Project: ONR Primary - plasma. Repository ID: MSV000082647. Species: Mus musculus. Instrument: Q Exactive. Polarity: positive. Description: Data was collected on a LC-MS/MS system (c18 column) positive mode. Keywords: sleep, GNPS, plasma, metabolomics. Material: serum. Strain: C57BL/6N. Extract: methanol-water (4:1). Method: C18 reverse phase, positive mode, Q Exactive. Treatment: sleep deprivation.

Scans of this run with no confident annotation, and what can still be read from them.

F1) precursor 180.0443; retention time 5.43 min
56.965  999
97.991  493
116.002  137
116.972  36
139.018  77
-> Probably not a sample metabolite as such: calcium adduct ion, CaC6H10N3O+. Estimated probability 0.94.

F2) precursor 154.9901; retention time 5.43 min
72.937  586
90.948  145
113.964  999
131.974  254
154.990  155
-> Likely inorganic or metal-containing ion. Estimated probability 0.80.

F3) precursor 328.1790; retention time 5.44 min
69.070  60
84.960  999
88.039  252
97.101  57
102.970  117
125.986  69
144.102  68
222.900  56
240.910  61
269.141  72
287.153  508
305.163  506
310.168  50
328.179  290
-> By mass alone: 144.102 C7H14NO2+, 97.101 C7H13+, 88.039 C3H6NO2+, 69.070 C5H9+.

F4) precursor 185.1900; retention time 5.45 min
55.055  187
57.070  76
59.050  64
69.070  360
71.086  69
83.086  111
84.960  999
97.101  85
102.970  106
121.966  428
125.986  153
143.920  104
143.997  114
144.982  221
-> Ion formula probably C12H25O+. Some main peaks are unassigned, so the spectrum may be mixed.

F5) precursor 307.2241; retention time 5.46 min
57.070  45 <C4H9+>
69.070  30 <C5H9+>
71.086  132 <C5H11+>
81.070  28 <C6H9+>
83.086  24 <C6H11+>
89.060  173
95.086  35 <C7H11+>
107.085  25 <C8H11+>
133.086  38
195.123  27
210.155  23
247.168  24
275.200  92
307.224  999 <C17H32NaO3+ precursor>
-> Ion formula probably C17H32NaO3+. A better scan would help confirm this. Estimated probability 0.69.

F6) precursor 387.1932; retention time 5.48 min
57.070  88 <C4H9+>
71.049  101 <C4H7O+>
83.049  192 <C5H7O+>
101.060  79 <C5H9O2+>
115.086  45 <C5H11N2O+>
175.015  786
227.047  42
231.078  105
275.067  155 <C13H11N2O5+>
331.130  999 <C17H19N2O5+ (loss of C4H8)>
332.134  81
387.193  111 <C21H27N2O5+ precursor>
-> Ion formula probably C21H27N2O5+. Estimated probability 0.75.

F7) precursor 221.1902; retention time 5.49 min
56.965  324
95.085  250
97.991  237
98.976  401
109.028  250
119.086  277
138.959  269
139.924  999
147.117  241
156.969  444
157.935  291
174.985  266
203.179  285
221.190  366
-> Ion formula probably C15H25O+. Some main peaks are unassigned, so the spectrum may be mixed.

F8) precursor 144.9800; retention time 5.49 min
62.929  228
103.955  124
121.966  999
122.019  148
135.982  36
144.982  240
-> Likely inorganic or metal-containing ion. Estimated probability 0.80.

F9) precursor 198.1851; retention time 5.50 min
69.070  112 <C5H9+>
74.097  114 <C4H12N+>
74.931  315
81.070  106 <C6H9+>
83.086  206 <C6H11+>
86.060  180 <C4H8NO+>
91.054  244 <C7H7+>
95.085  98 <C7H11+>
97.101  133 <C7H13+>
115.957  115
115.964  511
133.968  102
163.148  172 <C12H19+ (loss of H2O + NH3)>
198.185  999 <C12H24NO+ precursor>
-> Ion formula probably C12H24NO+. Estimated probability 0.50.

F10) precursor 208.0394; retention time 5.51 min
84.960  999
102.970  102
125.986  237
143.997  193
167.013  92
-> Probably not a sample metabolite as such: calcium adduct ion, CaC7H10N3O2+. Estimated probability 0.80.

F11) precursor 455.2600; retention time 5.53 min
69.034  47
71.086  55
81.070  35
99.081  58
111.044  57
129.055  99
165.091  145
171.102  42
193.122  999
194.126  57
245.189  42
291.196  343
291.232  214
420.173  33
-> By mass alone: 129.055 C6H9O3+, 111.044 C6H7O2+, 99.081 C6H11O+, 71.086 C5H11+.

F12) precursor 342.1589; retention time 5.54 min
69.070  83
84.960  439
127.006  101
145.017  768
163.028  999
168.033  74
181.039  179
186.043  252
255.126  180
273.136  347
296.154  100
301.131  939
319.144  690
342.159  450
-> Likely metal adduct ion. Estimated probability 0.57.

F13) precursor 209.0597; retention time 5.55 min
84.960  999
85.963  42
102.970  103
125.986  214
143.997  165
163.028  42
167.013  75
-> Probably not a sample metabolite as such: calcium adduct ion, CaC8H13N2O2+. Estimated probability 0.62.

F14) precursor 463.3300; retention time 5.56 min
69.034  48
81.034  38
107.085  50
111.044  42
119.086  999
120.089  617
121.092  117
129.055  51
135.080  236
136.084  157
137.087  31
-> By mass alone: 129.055 C6H9O3+, 119.086 C9H11+, 107.085 C8H11+.

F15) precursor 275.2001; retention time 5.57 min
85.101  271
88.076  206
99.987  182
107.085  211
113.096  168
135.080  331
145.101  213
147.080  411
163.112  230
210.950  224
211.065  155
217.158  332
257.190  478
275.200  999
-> Neutral losses: H2O to 257.190. By mass alone: 163.112 C11H15O+, 145.101 C11H13+, 113.096 C7H13O+, 107.085 C8H11+, 85.101 C6H13+.

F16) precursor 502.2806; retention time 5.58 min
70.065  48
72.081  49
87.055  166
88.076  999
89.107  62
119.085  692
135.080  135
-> By mass alone: 135.080 C9H11O+, 119.085 C9H11+, 89.107 C4H13N2+, 88.076 C4H10NO+, 87.055 C3H7N2O+. Candidate ion formulas, none certain: C29H36N5O3+ (score 0.11, explains 97%).

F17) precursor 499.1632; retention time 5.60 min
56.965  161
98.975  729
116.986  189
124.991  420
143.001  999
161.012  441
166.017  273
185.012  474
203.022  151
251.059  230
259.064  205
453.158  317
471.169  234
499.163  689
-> Neutral losses: CO to 471.169, CH2O2 to 453.158.

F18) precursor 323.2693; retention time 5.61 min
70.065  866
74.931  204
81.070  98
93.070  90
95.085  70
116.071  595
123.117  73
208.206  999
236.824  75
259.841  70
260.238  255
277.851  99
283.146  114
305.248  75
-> Candidate ion formulas, none certain: C19H35N2O2+ (score 0.55, explains 59%). Under C19H35N2O2+: fragment formulas: 260.238 C18H30N+, 208.206 C14H26N+, 123.117 C9H15+, 116.071 C5H10NO2+, 95.085 C7H11+, 93.070 C7H9+, 81.070 C6H9+, 70.065 C4H8N+.

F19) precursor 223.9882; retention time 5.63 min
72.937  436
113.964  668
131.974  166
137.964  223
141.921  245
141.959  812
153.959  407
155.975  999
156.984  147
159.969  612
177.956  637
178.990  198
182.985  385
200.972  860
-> Likely inorganic or metal-containing ion. Estimated probability 0.80.

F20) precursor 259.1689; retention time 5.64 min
105.069  108 <C8H9+>
131.086  81 <C10H11+>
143.086  92 <C11H11+>
154.942  89
161.097  83 <C11H13O+ (loss of C6H10O)>
171.081  86 <C12H11O+ (loss of C5H12O)>
172.941  87
172.954  161
195.959  289
199.148  196 <C15H19+ (loss of C2H4O2)>
213.969  90
231.174  184 <C16H23O+ (loss of CO)>
241.159  112 <C17H21O+ (loss of H2O)>
259.169  999 <C17H23O2+ precursor>
-> Ion formula C17H23O2+; adduct and structure open. Estimated probability 0.99.

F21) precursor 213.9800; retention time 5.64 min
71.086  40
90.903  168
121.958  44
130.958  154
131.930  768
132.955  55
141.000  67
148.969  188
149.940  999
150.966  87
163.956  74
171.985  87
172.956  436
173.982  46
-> Likely inorganic or metal-containing ion. Estimated probability 0.80.

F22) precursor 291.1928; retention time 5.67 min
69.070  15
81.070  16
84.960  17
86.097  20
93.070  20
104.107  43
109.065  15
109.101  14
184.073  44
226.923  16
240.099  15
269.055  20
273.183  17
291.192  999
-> Neutral losses: H2O to 273.183. By mass alone: 109.101 C8H13+, 109.065 C7H9O+, 104.107 C5H14NO+, 93.070 C7H9+, 86.097 C5H12N+, 81.070 C6H9+, 69.070 C5H9+. Commonly read as 104.107 (choline), though other structures fit.

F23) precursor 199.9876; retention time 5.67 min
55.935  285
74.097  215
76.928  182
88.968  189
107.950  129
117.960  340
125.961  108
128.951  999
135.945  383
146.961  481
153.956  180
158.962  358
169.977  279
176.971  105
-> Likely inorganic or metal-containing ion. Estimated probability 0.80.

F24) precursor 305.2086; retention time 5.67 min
52.918  22
84.960  65
93.070  35 <C7H9+>
95.049  27 <C6H7O+>
95.085  36 <C7H11+>
121.101  59 <C9H13+>
184.857  27
193.871  29
305.207  999 <C17H30NaO3+ precursor>
-> Ion formula C17H30NaO3+; adduct and structure open. This ion alone may not settle the call. Estimated probability 0.96.

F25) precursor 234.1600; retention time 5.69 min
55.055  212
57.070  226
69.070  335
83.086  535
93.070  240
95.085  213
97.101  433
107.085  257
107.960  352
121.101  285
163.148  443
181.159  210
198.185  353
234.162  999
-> By mass alone: 163.148 C12H19+, 121.101 C9H13+, 107.085 C8H11+, 97.101 C7H13+, 95.085 C7H11+, 93.070 C7H9+, 83.086 C6H11+, 69.070 C5H9+, 57.070 C4H9+, 55.055 C4H7+. Candidate ion formulas, none certain: C13H20N3O+ (score 0.32, explains 80%).

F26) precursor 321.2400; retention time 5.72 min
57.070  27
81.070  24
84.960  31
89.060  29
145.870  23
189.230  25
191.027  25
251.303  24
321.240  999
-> Ion formula probably C18H34NaO3+. A better scan would help confirm this.

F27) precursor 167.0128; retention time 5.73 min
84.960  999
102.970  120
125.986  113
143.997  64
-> Likely inorganic or metal-containing ion. Estimated probability 0.80.

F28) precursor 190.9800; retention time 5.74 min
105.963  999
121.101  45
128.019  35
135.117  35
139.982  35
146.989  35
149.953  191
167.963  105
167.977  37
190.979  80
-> Likely inorganic or metal-containing ion. Estimated probability 0.80.

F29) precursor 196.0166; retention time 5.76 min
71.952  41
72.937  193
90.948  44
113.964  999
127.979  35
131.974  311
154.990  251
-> Likely inorganic or metal-containing ion. Estimated probability 0.80.
